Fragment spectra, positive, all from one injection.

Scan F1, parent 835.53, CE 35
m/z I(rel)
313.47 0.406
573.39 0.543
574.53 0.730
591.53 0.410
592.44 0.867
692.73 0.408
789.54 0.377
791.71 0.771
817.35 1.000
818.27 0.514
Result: Best ion formula, uncertain: C43H80O13P+. The call may need more than this one scan. tR 38.3 min.

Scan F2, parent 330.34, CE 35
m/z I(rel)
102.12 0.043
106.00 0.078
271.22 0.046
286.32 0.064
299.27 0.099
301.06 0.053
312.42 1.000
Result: Best ion formula, uncertain: C20H44NO2+. The call may need more than this one scan. tR 37.9 min.

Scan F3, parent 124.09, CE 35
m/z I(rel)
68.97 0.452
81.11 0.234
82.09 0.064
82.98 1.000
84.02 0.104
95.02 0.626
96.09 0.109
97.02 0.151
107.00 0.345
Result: Best ion formula, uncertain: C6H10N3+. The call may need more than this one scan. tR 53.3 min.

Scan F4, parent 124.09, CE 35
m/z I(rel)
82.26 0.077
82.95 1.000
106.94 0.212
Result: Best ion formula, uncertain: C6H10N3+. The call may need more than this one scan. tR 52.9 min.

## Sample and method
Listed for the study as a whole: Medicago truncatula, blank sample
Mass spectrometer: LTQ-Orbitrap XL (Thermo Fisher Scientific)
Run details: organism: Medicago truncatula; tissue: shoot; cultivar: Jemalong A17; treatment: 18O-labeled
Dataset: Medicago truncatula shoot metabolite analysis using stable isotopes
